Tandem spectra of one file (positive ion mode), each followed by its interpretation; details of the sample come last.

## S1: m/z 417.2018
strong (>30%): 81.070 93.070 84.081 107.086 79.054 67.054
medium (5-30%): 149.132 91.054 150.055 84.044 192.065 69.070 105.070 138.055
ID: Tentatively CC1C=CC2CCCCC2C1c1cc(NC(CCC(N)=O)C(=O)O)c(C=O)c(=O)o1 (C22H28N2O6, [M+H]+). Confidence 0.55. Elutes at 336 s.
Chance of each structure for C22H28N2O6 [M+H]+: CC1C=CC2CCCCC2C1c1cc(NC(CCC(N)=O)C(=O)O)c(C=O)c(=O)o1 (55%); something else (45%)
Assigned peaks: 67.054 C5H7+; 69.070 C5H9+; 79.054 C6H7+; 81.070 C6H9+; 84.044 C4H6NO+; 84.081 C5H10N+; 91.054 C7H7+; 93.070 C7H9+; 105.070 C8H9+; 107.086 C8H11+; 138.055 C7H8NO2+; 149.132 C11H17+; 150.055 C8H8NO2+; 192.065 C10H10NO3+

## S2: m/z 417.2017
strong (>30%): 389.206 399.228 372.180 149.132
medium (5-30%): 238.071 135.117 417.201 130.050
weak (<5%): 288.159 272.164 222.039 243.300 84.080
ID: Likely CC1C=CC2CCCCC2C1c1cc(NC(CCC(N)=O)C(=O)O)c(C=O)c(=O)o1 (C22H28N2O6, [M+H]+). Confidence 0.75. Elutes at 337 s.
Chance of each structure for C22H28N2O6 [M+H]+: CC1C=CC2CCCCC2C1c1cc(NC(CCC(N)=O)C(=O)O)c(C=O)c(=O)o1 (75%); something else (25%)
Assigned peaks: 130.050 C5H8NO3+ from *C(CCC(N)=O)C(=O)O; 135.117 C10H15+; 149.132 C11H17+ from *C1C(C)C=CC2CCCCC21; 238.071 C11H12NO5+ (C11H17NO lost); 272.164 C17H22NO2+ (C5H7NO4 lost); 288.159 C17H22NO3+ from *Nc1cc(C2C(C)C=CC3CCCCC32)oc(=O)c1C=O; 372.180 C21H26NO5+ (CH3NO lost); 389.206 C21H29N2O5+ (CO lost); 417.201 C22H29N2O6+ (precursor)

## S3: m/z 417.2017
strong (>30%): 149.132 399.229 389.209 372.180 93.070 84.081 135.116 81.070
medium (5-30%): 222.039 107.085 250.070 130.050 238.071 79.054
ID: Likely CC1C=CC2CCCCC2C1c1cc(NC(CCC(N)=O)C(=O)O)c(C=O)c(=O)o1 (C22H28N2O6, [M+H]+). Likely class: Carboxylic acids and derivatives. Confidence 0.76. Elutes at 337 s.
Chance of each structure for C22H28N2O6 [M+H]+: CC1C=CC2CCCCC2C1c1cc(NC(CCC(N)=O)C(=O)O)c(C=O)c(=O)o1 (76%); something else (24%)
Assigned peaks: 79.054 C6H7+; 81.070 C6H9+; 84.081 C5H10N+; 93.070 C7H9+; 107.085 C8H11+; 130.050 C5H8NO3+ from *C(CCC(N)=O)C(=O)O; 135.116 C10H15+; 149.132 C11H17+ from *C1C(C)C=CC2CCCCC21; 222.039 C10H8NO5+ (C12H21NO lost); 238.071 C11H12NO5+ (C11H17NO lost); 372.180 C21H26NO5+ (CH3NO lost)

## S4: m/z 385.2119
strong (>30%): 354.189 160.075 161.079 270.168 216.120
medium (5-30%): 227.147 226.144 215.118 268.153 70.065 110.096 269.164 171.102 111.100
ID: Composition C22H29N2O4+; not identified further. Elutes at 337 s.

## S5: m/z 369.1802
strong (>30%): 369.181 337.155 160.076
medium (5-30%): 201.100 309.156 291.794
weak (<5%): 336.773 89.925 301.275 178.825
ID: Likely Mitraphylline, COC(=O)C1=COC(C)C2CN3CCC4(C(=O)Nc5ccccc54)C3CC12 (C21H24N2O4, [M+H]+). Likely class: Indolizidines. A better scan would help confirm this. Confidence 0.82. Elutes at 337 s.
Chance of each structure for C21H24N2O4 [M+H]+: Mitraphylline, COC(=O)C1=COC(C)C2CN3CCC4(C(=O)Nc5ccccc54)C3CC12 (82%); something else (18%)
Assigned peaks: 160.076 C10H10NO+; 337.155 C20H21N2O3+ (CH4O lost); 369.181 C21H25N2O4+ (precursor)

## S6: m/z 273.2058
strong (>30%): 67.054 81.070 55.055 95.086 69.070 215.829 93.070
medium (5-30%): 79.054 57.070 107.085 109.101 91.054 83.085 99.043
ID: C15H29O4+; most likely C15H28O4 as [M+H]+. No structure assigned. Confidence 0.87. Elutes at 338 s.
Assigned peaks: 55.055 C4H7+; 57.070 C4H9+; 67.054 C5H7+; 69.070 C5H9+; 79.054 C6H7+ (C9H22O4 lost); 81.070 C6H9+ (C9H20O4 lost); 83.085 C6H11+ (C9H18O4 lost); 91.054 C7H7+ (C8H22O4 lost); 93.070 C7H9+ (C8H20O4 lost); 95.086 C7H11+ (C8H18O4 lost); 99.043 C5H7O2+ (C10H22O2 lost); 107.085 C8H11+ (C7H18O4 lost); 109.101 C8H13+ (C7H16O4 lost)

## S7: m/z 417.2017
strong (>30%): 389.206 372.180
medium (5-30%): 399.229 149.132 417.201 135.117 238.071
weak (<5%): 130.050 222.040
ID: Likely CC1C=CC2CCCCC2C1c1cc(NC(CCC(N)=O)C(=O)O)c(C=O)c(=O)o1 (C22H28N2O6, [M+H]+). Likely class: Carboxylic acids and derivatives. Confidence 0.77. Elutes at 338 s.
Chance of each structure for C22H28N2O6 [M+H]+: CC1C=CC2CCCCC2C1c1cc(NC(CCC(N)=O)C(=O)O)c(C=O)c(=O)o1 (77%); something else (23%)
Assigned peaks: 130.050 C5H8NO3+ from *C(CCC(N)=O)C(=O)O; 135.117 C10H15+; 149.132 C11H17+ from *C1C(C)C=CC2CCCCC21; 238.071 C11H12NO5+ (C11H17NO lost); 372.180 C21H26NO5+ (CH3NO lost); 389.206 C21H29N2O5+ (CO lost); 417.201 C22H29N2O6+ (precursor)

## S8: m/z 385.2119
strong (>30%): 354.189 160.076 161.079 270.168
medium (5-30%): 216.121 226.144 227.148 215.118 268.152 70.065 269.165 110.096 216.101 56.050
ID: Composition C22H29N2O4+; not identified further. Elutes at 339 s.

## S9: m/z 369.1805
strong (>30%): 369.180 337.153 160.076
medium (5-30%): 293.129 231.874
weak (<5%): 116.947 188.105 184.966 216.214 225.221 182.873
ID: Likely Mitraphylline, COC(=O)C1=COC(C)C2CN3CCC4(C(=O)Nc5ccccc54)C3CC12 (C21H24N2O4, [M+H]+). Elutes at 339 s.

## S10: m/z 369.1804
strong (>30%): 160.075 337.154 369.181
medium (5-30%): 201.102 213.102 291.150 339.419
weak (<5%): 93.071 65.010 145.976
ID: Likely Mitraphylline, COC(=O)C1=COC(C)C2CN3CCC4(C(=O)Nc5ccccc54)C3CC12 (C21H24N2O4, [M+H]+). Likely class: Indolizidines. Confidence 0.85. Elutes at 339 s.
Chance of each structure for C21H24N2O4 [M+H]+: Mitraphylline, COC(=O)C1=COC(C)C2CN3CCC4(C(=O)Nc5ccccc54)C3CC12 (85%); something else (15%)
Assigned peaks: 160.075 C10H10NO+; 201.102 C12H13N2O+ (C9H12O3 lost); 213.102 C13H13N2O+ (C8H12O3 lost); 337.154 C20H21N2O3+ (CH4O lost); 369.181 C21H25N2O4+ (precursor)

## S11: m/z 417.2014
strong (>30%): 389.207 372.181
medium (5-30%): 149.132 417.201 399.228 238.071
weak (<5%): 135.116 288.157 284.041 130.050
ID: Likely CC1C=CC2CCCCC2C1c1cc(NC(CCC(N)=O)C(=O)O)c(C=O)c(=O)o1 (C22H28N2O6, [M+H]+). Likely class: Carboxylic acids and derivatives. Confidence 0.78. Elutes at 340 s.
Chance of each structure for C22H28N2O6 [M+H]+: CC1C=CC2CCCCC2C1c1cc(NC(CCC(N)=O)C(=O)O)c(C=O)c(=O)o1 (78%); something else (22%)
Assigned peaks: 135.116 C10H15+; 149.132 C11H17+ from *C1C(C)C=CC2CCCCC21; 238.071 C11H12NO5+ (C11H17NO lost); 372.181 C21H26NO5+ (CH3NO lost); 389.207 C21H29N2O5+ (CO lost); 417.201 C22H29N2O6+ (precursor)

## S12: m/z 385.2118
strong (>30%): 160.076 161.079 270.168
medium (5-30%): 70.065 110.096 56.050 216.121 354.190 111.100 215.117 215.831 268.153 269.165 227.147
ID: Composition C22H29N2O4+; not identified further. Elutes at 340 s.

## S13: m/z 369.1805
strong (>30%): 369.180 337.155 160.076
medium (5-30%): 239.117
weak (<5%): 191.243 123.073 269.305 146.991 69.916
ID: Likely Mitraphylline, COC(=O)C1=COC(C)C2CN3CCC4(C(=O)Nc5ccccc54)C3CC12 (C21H24N2O4, [M+H]+). Confidence 0.72. Elutes at 341 s.
Chance of each structure for C21H24N2O4 [M+H]+: Mitraphylline, COC(=O)C1=COC(C)C2CN3CCC4(C(=O)Nc5ccccc54)C3CC12 (72%); COC(=O)C1COC(C)C2C1C=CN1CCC3(C(=O)Nc4ccccc43)C21 (in silico) (3%); something else (25%)
Assigned peaks: 160.076 C10H10NO+; 239.117 C15H15N2O+ (C6H10O3 lost); 337.155 C20H21N2O3+ (CH4O lost); 369.180 C21H25N2O4+ (precursor)

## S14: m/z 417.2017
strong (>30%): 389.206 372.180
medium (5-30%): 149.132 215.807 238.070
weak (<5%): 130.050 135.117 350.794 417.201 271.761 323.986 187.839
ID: Likely CC1C=CC2CCCCC2C1c1cc(NC(CCC(N)=O)C(=O)O)c(C=O)c(=O)o1 (C22H28N2O6, [M+H]+). Likely class: Carboxylic acids and derivatives. Confidence 0.78. Elutes at 341 s.
Chance of each structure for C22H28N2O6 [M+H]+: CC1C=CC2CCCCC2C1c1cc(NC(CCC(N)=O)C(=O)O)c(C=O)c(=O)o1 (78%); something else (22%)
Assigned peaks: 130.050 C5H8NO3+ from *C(CCC(N)=O)C(=O)O; 135.117 C10H15+; 149.132 C11H17+ from *C1C(C)C=CC2CCCCC21; 238.070 C11H12NO5+ (C11H17NO lost); 372.180 C21H26NO5+ (CH3NO lost); 389.206 C21H29N2O5+ (CO lost); 417.201 C22H29N2O6+ (precursor)

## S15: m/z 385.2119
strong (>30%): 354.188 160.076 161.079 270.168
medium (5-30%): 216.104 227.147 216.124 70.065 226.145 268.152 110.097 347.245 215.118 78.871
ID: Composition C22H29N2O4+; not identified further. Much of the strong signal is not assigned to this ion. Elutes at 342 s.

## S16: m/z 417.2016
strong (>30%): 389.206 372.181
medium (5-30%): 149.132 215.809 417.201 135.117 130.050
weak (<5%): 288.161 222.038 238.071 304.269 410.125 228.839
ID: Likely CC1C=CC2CCCCC2C1c1cc(NC(CCC(N)=O)C(=O)O)c(C=O)c(=O)o1 (C22H28N2O6, [M+H]+). Likely class: Carboxylic acids and derivatives. Confidence 0.78. Elutes at 342 s.
Chance of each structure for C22H28N2O6 [M+H]+: CC1C=CC2CCCCC2C1c1cc(NC(CCC(N)=O)C(=O)O)c(C=O)c(=O)o1 (78%); something else (22%)
Assigned peaks: 130.050 C5H8NO3+ from *C(CCC(N)=O)C(=O)O; 135.117 C10H15+; 149.132 C11H17+ from *C1C(C)C=CC2CCCCC21; 238.071 C11H12NO5+ (C11H17NO lost); 372.181 C21H26NO5+ (CH3NO lost); 389.206 C21H29N2O5+ (CO lost); 417.201 C22H29N2O6+ (precursor)

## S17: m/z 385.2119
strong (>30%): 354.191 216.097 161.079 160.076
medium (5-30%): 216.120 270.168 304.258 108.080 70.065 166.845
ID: Composition C22H29N2O4+; not identified further. A better scan would help confirm this. Much of the strong signal is not assigned to this ion. Elutes at 343 s.

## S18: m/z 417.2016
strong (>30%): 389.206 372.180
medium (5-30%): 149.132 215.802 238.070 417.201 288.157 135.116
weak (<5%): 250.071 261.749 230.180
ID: Likely CC1C=CC2CCCCC2C1c1cc(NC(CCC(N)=O)C(=O)O)c(C=O)c(=O)o1 (C22H28N2O6, [M+H]+). Likely class: Carboxylic acids and derivatives. Confidence 0.77. Elutes at 343 s.
Chance of each structure for C22H28N2O6 [M+H]+: CC1C=CC2CCCCC2C1c1cc(NC(CCC(N)=O)C(=O)O)c(C=O)c(=O)o1 (77%); something else (23%)
Assigned peaks: 135.116 C10H15+; 149.132 C11H17+ from *C1C(C)C=CC2CCCCC21; 250.071 C12H12NO5+ (C10H17NO lost); 372.180 C21H26NO5+ (CH3NO lost); 389.206 C21H29N2O5+ (CO lost); 417.201 C22H29N2O6+ (precursor)

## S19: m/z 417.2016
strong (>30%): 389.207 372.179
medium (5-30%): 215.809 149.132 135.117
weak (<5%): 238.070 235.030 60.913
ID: Likely CC1C=CC2CCCCC2C1c1cc(NC(CCC(N)=O)C(=O)O)c(C=O)c(=O)o1 (C22H28N2O6, [M+H]+). Confidence 0.77. Elutes at 344 s.
Chance of each structure for C22H28N2O6 [M+H]+: CC1C=CC2CCCCC2C1c1cc(NC(CCC(N)=O)C(=O)O)c(C=O)c(=O)o1 (77%); something else (23%)
Assigned peaks: 135.117 C10H15+; 149.132 C11H17+ from *C1C(C)C=CC2CCCCC21; 238.070 C11H12NO5+ (C11H17NO lost); 389.207 C21H29N2O5+ (CO lost)

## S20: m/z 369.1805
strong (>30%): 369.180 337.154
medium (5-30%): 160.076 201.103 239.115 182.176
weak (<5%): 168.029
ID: Likely Mitraphylline, COC(=O)C1=COC(C)C2CN3CCC4(C(=O)Nc5ccccc54)C3CC12 (C21H24N2O4, [M+H]+). Confidence 0.73. Elutes at 344 s.
Chance of each structure for C21H24N2O4 [M+H]+: Mitraphylline, COC(=O)C1=COC(C)C2CN3CCC4(C(=O)Nc5ccccc54)C3CC12 (73%); COC(=O)C1COC(C)C2C1C=CN1CCC3(C(=O)Nc4ccccc43)C21 (in silico) (3%); something else (24%)
Assigned peaks: 160.076 C10H10NO+; 168.029 C7H6NO4+; 201.103 C12H13N2O+ (C9H12O3 lost); 337.154 C20H21N2O3+ (CH4O lost); 369.180 C21H25N2O4+ (precursor)

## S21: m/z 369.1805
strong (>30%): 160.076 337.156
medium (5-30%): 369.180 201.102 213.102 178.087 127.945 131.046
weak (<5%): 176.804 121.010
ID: Likely Mitraphylline, COC(=O)C1=COC(C)C2CN3CCC4(C(=O)Nc5ccccc54)C3CC12 (C21H24N2O4, [M+H]+). Likely class: Indolizidines. Confidence 0.86. Elutes at 345 s.
Chance of each structure for C21H24N2O4 [M+H]+: Mitraphylline, COC(=O)C1=COC(C)C2CN3CCC4(C(=O)Nc5ccccc54)C3CC12 (86%); something else (14%)
Assigned peaks: 131.046 C4H7N2O3+; 160.076 C10H10NO+; 178.087 C10H12NO2+ (C11H13NO2 lost); 201.102 C12H13N2O+ (C9H12O3 lost); 213.102 C13H13N2O+ (C8H12O3 lost); 369.180 C21H25N2O4+ (precursor)

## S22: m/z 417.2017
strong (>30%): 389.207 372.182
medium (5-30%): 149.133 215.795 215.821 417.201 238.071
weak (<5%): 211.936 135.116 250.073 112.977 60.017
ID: Likely CC1C=CC2CCCCC2C1c1cc(NC(CCC(N)=O)C(=O)O)c(C=O)c(=O)o1 (C22H28N2O6, [M+H]+). Likely class: Carboxylic acids and derivatives. Confidence 0.76. Elutes at 345 s.
Chance of each structure for C22H28N2O6 [M+H]+: CC1C=CC2CCCCC2C1c1cc(NC(CCC(N)=O)C(=O)O)c(C=O)c(=O)o1 (76%); something else (24%)
Assigned peaks: 135.116 C10H15+; 149.133 C11H17+ from *C1C(C)C=CC2CCCCC21; 238.071 C11H12NO5+ (C11H17NO lost); 389.207 C21H29N2O5+ (CO lost); 417.201 C22H29N2O6+ (precursor)

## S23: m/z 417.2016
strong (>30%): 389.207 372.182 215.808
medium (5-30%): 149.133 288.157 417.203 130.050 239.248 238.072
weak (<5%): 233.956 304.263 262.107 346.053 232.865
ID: Likely CC1C=CC2CCCCC2C1c1cc(NC(CCC(N)=O)C(=O)O)c(C=O)c(=O)o1 (C22H28N2O6, [M+H]+). Confidence 0.76. Elutes at 347 s.
Chance of each structure for C22H28N2O6 [M+H]+: CC1C=CC2CCCCC2C1c1cc(NC(CCC(N)=O)C(=O)O)c(C=O)c(=O)o1 (76%); something else (24%)
Assigned peaks: 130.050 C5H8NO3+ from *C(CCC(N)=O)C(=O)O; 149.133 C11H17+ from *C1C(C)C=CC2CCCCC21; 262.107 C14H16NO4+ (C8H13NO2 lost); 389.207 C21H29N2O5+ (CO lost); 417.203 C22H29N2O6+ (precursor)

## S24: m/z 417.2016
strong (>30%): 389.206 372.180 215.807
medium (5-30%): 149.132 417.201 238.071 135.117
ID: Likely CC1C=CC2CCCCC2C1c1cc(NC(CCC(N)=O)C(=O)O)c(C=O)c(=O)o1 (C22H28N2O6, [M+H]+). Likely class: Carboxylic acids and derivatives. Confidence 0.77. Elutes at 348 s.
Chance of each structure for C22H28N2O6 [M+H]+: CC1C=CC2CCCCC2C1c1cc(NC(CCC(N)=O)C(=O)O)c(C=O)c(=O)o1 (77%); something else (23%)
Assigned peaks: 135.117 C10H15+; 149.132 C11H17+ from *C1C(C)C=CC2CCCCC21; 238.071 C11H12NO5+ (C11H17NO lost); 372.180 C21H26NO5+ (CH3NO lost); 389.206 C21H29N2O5+ (CO lost); 417.201 C22H29N2O6+ (precursor)

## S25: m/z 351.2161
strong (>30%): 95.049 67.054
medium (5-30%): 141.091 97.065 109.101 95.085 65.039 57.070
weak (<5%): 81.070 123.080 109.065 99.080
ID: C20H31O5+; most likely C20H30O5 as [M+H]+. No structure assigned. Confidence 0.83. Elutes at 362 s.
Chance of each structure: CC=CC=CC(=O)OC1(C)C(=O)OC(C(C)CC(C)=CC)C(C)C1O as [M+H]+ (10%); Streptenol H, CC=CC=CC(=O)CC(O)CCOC(CCO)CC(=O)C=CC=CC as [M+H]+ (5%); CC=CC=CC(=O)OC1C(C)C(C(C)CC(C)=CC)OC(=O)C1(C)O as [M+H]+ (4%); Desacetylcolforsin, C=CC1(C)CC(=O)C2(O)C(C)(O1)C(O)C(O)C1C(C)(C)CCC(O)C12C as [M+H-H2O]+ (3%); something else (78%)
Assigned peaks: 57.070 C4H9+; 65.039 C5H5+; 67.054 C5H7+; 81.070 C6H9+; 95.049 C6H7O+; 95.085 C7H11+; 97.065 C6H9O+; 109.101 C8H13+; 123.080 C8H11O+; 141.091 C8H13O2+

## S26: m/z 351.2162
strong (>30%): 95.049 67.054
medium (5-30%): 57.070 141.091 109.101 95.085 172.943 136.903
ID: C20H31O5+; most likely C20H30O5 as [M+H]+. No structure assigned. Confidence 0.82. Elutes at 365 s.
Chance of each structure: CC=CC=CC(=O)OC1(C)C(=O)OC(C(C)CC(C)=CC)C(C)C1O as [M+H]+ (10%); Streptenol H, CC=CC=CC(=O)CC(O)CCOC(CCO)CC(=O)C=CC=CC as [M+H]+ (5%); CC=CC=CC(=O)OC1C(C)C(C(C)CC(C)=CC)OC(=O)C1(C)O as [M+H]+ (4%); Desacetylcolforsin, C=CC1(C)CC(=O)C2(O)C(C)(O1)C(O)C(O)C1C(C)(C)CCC(O)C12C as [M+H-H2O]+ (3%); something else (78%)
Assigned peaks: 57.070 C4H9+; 67.054 C5H7+; 95.049 C6H7O+; 95.085 C7H11+; 109.101 C8H13+; 141.091 C8H13O2+

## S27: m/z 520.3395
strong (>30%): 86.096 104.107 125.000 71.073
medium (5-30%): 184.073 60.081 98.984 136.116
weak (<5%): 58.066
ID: C26H51NO7P+; most likely C26H51NO7P as [M]+. No structure assigned. Likely class: Glycerophospholipids. Confidence 0.80. Elutes at 374 s.
Assigned peaks: 58.066 C3H8N+; 60.081 C3H10N+; 86.096 C5H12N+; 98.984 H4O4P+; 104.107 C5H14NO+; 125.000 C2H6O4P+; 184.073 C5H15NO4P+

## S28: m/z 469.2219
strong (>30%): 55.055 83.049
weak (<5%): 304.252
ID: Ion formula probably C27H33O7+. Confidence 0.54. Elutes at 388 s.
Assigned peaks: 55.055 C4H7+; 83.049 C5H7O+

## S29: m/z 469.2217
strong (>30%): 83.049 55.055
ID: Ion formula probably C27H33O7+. A better scan would help confirm this. Confidence 0.69. Elutes at 389 s.
Assigned peaks: 55.055 C4H7+; 83.049 C5H7O+

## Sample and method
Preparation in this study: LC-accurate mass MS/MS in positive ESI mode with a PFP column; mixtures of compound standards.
Material: mixture of reference compounds (metabolites and exposome chemicals)
Run type: standard
Method: positive ESI, PFP column
Project: 2022 CASMI Contest - Raw Data
